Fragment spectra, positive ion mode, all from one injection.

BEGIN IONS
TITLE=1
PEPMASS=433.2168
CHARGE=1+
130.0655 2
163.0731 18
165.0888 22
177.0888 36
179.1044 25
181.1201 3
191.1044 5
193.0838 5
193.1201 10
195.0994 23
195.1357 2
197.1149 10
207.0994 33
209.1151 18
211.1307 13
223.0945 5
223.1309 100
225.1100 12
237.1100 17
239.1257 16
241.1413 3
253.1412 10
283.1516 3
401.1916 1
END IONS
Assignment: Tentative formulas, best first: C22H34NaO7+, score 0.10. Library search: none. RT 266 s.

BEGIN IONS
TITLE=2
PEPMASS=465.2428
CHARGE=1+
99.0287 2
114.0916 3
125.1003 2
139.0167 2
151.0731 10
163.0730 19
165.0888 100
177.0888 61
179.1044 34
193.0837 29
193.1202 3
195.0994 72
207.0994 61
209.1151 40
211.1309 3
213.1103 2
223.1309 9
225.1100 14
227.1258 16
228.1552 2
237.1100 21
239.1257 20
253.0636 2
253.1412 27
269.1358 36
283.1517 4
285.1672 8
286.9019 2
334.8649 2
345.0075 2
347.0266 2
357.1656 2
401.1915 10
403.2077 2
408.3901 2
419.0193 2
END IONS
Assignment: Tentative formulas, best first: C23H38NaO8+, score 0.09. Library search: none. RT 269 s.

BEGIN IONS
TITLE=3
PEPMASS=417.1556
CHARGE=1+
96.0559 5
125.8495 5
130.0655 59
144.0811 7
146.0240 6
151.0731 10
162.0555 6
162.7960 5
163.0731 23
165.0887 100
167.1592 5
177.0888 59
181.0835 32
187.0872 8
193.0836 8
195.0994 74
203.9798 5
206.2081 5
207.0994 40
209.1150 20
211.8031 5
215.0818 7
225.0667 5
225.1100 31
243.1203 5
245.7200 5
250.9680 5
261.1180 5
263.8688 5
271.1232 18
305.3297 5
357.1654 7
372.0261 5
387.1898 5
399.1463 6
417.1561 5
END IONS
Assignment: C23H21N4O4+; most likely C23H20N4O4 as [M+H]+. No structure assigned. A better scan would help confirm this. RT 269 s.

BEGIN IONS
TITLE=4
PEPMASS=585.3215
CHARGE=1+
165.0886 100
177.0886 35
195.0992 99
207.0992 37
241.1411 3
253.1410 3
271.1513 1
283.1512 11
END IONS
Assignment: Tentative formulas, best first: C28H50NaO11+, score 0.22. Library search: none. RT 273 s.

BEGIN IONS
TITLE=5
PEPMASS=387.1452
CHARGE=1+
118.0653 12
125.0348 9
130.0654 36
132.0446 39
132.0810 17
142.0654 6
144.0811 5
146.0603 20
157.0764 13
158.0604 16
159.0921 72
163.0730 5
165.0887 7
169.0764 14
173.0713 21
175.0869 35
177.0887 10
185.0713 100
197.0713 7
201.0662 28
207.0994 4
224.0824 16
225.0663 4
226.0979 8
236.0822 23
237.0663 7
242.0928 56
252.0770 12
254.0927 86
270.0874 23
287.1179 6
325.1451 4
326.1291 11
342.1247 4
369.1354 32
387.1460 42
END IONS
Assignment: Losses from the precursor: H2O to 369.1354. Ion formula probably C22H19N4O3+. RT 277 s.

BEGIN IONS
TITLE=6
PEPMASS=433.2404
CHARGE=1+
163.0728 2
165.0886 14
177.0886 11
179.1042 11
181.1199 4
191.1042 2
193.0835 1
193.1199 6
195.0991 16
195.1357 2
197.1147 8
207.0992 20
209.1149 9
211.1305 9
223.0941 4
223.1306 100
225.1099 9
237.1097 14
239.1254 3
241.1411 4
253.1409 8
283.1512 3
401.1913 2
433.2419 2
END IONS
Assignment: Formula: undetermined. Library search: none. RT 280 s.

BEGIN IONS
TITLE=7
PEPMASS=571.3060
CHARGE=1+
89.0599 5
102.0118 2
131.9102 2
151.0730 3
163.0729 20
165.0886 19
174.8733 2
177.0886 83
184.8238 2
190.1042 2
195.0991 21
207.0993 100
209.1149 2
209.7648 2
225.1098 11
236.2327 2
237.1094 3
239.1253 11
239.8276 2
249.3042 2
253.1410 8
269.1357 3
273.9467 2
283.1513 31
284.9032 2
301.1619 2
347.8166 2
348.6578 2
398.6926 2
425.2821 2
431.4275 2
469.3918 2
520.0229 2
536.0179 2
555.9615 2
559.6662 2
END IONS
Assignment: Fragments with one fitting formula: 89.0599 C4H9O2+. Tentative formulas, best first: C27H48NaO11+, score 0.08. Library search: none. RT 283 s.

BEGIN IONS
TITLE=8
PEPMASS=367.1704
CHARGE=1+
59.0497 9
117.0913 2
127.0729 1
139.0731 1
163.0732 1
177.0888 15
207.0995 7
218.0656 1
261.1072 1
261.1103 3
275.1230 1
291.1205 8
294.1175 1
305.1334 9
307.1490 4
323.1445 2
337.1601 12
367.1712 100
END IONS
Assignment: Losses from the precursor: CH2O to 337.1601, C2H4O2 to 307.1490. Fragments with one fitting formula: 117.0913 C6H13O2+, 59.0497 C3H7O+. Formula: undetermined. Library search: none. RT 286 s.

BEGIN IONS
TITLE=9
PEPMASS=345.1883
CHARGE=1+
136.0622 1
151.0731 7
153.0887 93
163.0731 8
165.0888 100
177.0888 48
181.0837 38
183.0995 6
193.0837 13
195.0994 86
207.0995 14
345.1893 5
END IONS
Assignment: Formula: undetermined. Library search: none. RT 287 s.

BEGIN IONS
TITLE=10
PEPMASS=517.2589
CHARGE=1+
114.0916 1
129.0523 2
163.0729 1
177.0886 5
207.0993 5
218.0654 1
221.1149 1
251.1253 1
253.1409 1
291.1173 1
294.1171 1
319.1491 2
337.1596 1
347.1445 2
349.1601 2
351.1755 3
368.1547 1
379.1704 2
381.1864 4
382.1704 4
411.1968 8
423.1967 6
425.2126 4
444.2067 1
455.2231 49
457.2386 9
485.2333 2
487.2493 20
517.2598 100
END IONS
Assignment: Losses from the precursor: CH2O to 487.2493, C2H4O2 to 457.2386. Formula: undetermined. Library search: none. RT 293 s.

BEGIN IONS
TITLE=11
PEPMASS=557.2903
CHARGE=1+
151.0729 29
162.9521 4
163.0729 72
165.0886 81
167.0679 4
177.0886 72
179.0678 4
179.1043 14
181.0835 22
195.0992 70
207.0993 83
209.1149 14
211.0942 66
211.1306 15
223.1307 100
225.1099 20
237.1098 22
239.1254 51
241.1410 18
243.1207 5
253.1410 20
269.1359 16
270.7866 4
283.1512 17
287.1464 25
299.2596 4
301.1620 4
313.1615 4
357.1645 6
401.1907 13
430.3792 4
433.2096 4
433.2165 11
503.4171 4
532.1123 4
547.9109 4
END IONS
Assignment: Tentative formulas, best first: C26H46NaO11+, score 0.11. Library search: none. RT 300 s.

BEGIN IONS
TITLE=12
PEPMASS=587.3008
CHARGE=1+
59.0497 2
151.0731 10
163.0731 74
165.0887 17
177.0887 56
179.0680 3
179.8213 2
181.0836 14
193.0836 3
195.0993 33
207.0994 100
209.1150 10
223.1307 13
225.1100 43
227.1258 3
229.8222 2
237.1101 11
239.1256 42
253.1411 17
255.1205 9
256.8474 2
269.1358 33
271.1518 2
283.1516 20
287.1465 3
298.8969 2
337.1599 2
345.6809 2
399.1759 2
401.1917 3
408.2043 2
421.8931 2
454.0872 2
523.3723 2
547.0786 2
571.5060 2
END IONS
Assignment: Tentative formulas, best first: C27H48NaO12+, score 0.10. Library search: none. RT 307 s.

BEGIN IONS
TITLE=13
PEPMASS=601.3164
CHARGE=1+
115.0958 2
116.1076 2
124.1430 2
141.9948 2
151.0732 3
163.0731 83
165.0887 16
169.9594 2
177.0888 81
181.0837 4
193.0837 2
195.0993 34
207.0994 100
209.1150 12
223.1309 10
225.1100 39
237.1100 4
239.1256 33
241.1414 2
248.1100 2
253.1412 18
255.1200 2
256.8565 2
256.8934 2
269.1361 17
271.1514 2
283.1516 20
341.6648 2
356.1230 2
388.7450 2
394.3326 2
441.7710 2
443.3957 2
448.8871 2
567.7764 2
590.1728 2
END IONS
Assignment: Tentative formulas, best first: C28H50NaO12+, score 0.11. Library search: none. RT 308 s.

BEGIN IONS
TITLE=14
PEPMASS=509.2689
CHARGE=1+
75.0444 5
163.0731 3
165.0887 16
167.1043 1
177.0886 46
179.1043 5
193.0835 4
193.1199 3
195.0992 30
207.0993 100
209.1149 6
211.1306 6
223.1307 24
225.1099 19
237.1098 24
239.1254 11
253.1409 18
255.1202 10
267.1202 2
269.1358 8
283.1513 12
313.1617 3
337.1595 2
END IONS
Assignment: Tentative formulas, best first: C25H42NaO9+, score 0.09. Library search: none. RT 311 s.

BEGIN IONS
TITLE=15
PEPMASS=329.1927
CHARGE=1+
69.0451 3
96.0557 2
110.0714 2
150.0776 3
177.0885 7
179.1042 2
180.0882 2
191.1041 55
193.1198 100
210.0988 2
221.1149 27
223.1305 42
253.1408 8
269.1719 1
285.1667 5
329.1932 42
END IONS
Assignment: Formula: undetermined. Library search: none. RT 317 s.

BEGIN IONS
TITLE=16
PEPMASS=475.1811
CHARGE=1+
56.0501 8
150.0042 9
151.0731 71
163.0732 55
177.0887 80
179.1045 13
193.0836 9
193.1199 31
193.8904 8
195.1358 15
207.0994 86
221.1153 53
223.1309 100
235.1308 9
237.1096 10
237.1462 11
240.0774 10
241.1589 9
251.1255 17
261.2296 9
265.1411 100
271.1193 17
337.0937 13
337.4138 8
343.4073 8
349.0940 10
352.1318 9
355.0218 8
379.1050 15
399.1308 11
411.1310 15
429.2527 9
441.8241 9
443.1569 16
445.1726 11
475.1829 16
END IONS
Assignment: Losses from the precursor: CH2O to 445.1726, CH4O to 443.1569. Fragments with one fitting formula: 56.0501 C3H6N+. Formula: undetermined. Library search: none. RT 320 s.

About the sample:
Source: Methanobacterium
Mass spectrometer: Q-Exactive
Treatment: unlabelled
Method: Q-Exactive, MS2 high resolution
Dataset: Methanobacter - Natural Product screen
Repository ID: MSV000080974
